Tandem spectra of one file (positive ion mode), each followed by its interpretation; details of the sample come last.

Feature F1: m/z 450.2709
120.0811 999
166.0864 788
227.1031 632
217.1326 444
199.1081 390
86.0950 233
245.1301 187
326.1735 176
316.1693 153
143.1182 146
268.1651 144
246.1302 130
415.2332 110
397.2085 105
Precursor loses H2O + NH3 to 415.2332. By mass alone: 143.1182 C7H15N2O+, 120.0811 C8H10N+. Possible markers: 120.0811 (phenylalanine immonium). Eluted at 3.2 min.

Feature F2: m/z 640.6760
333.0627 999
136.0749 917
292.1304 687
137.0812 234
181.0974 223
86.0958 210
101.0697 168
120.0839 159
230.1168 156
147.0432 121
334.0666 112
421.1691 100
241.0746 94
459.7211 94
By mass alone: 86.0958 C5H12N+. Possible markers: 86.0958 (leucine or isoleucine immonium). Eluted at 3.4 min.

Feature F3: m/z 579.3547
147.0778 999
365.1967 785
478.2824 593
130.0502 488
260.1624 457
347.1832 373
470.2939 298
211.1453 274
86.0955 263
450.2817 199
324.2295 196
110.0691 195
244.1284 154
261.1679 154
By mass alone: 130.0502 C5H8NO3+, 86.0955 C5H12N+. Possible markers: 86.0955 (leucine or isoleucine immonium). Eluted at 3.2 min.

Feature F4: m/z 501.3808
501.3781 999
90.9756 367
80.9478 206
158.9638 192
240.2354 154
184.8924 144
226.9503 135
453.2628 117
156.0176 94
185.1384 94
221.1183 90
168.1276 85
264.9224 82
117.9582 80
No annotation. Eluted at 7.0 min.

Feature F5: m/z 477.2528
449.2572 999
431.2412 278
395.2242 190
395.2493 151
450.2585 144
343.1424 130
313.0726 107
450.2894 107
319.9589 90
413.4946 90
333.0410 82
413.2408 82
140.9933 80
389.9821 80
Ion formula probably C27H33N4O4+. This scan alone may not settle the call. Eluted at 5.1 min.
Assigned peaks: m/z 140.9933 C4HN2O4+ | m/z 343.1424 C22H19N2O2+ | m/z 395.2242 C26H27N4+ (CH6O4 lost) | m/z 449.2572 C26H33N4O3+ (CO lost)

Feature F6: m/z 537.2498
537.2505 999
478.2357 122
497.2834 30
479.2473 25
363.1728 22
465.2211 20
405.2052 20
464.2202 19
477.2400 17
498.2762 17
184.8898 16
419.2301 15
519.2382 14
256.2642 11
Precursor loses H2O to 519.2382, C5H8O4 to 405.2052. Ranked ion formulas (unconfirmed): C30H38N2O5P+ (73% of fragment height). Eluted at 6.7 min.

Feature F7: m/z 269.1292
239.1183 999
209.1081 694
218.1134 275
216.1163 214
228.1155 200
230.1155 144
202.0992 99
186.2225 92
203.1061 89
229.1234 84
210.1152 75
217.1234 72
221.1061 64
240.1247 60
Ion formula probably C16H17N2O2+. This scan alone may not settle the call. Eluted at 6.7 min.
Assigned peaks: m/z 203.1061 C13H15O2+ (C3H2N2 lost) | m/z 209.1081 C14H13N2+ (C2H4O2 lost) | m/z 221.1061 C15H13N2+ (CH4O2 lost) | m/z 228.1155 C15H16O2+• | m/z 229.1234 C15H17O2+ (CN2 lost) | m/z 239.1183 C15H15N2O+ (CH2O lost)

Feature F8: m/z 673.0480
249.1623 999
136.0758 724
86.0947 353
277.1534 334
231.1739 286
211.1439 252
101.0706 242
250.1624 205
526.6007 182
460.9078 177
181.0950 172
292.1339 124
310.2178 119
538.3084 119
By mass alone: 136.0758 C8H10NO+, 101.0706 C4H9N2O+. Possible markers: 136.0758 (tyrosine immonium). Eluted at 3.4 min.

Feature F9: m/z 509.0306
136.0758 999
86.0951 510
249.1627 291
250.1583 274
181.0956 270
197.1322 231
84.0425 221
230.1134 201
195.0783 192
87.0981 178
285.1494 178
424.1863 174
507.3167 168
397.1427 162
By mass alone: 136.0758 C8H10NO+. Possible markers: 136.0758 (tyrosine immonium). Eluted at 3.4 min.

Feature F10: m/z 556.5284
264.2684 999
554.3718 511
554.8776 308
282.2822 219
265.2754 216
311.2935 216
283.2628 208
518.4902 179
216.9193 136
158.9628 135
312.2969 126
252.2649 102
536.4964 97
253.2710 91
Likely the lipid Cer 34:0;O3 (C34H69NO4, [M+H]+). Eluted at 7.0 min.

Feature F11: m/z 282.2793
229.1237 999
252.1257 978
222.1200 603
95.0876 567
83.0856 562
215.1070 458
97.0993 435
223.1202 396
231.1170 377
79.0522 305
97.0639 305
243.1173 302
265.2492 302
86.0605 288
Ion formula probably C18H36NO+. May be an in-source fragment. Much of the strong signal is not assigned to this ion. Eluted at 7.0 min.

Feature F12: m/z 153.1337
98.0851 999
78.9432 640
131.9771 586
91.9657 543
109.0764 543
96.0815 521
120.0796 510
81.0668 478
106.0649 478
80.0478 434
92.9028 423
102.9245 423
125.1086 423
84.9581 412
Unknown. Eluted at 5.7 min.

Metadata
Source given for the study: multiple bacteria species
Instrument: maXis
Method: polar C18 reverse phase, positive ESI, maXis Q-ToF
Strain: Peptoniphilus sp. BV3AC2
Medium: fecal culture medium with bile salts
Extract: methanol
Material: bacterial culture
Time: 72 h anaerobic incubation
Study: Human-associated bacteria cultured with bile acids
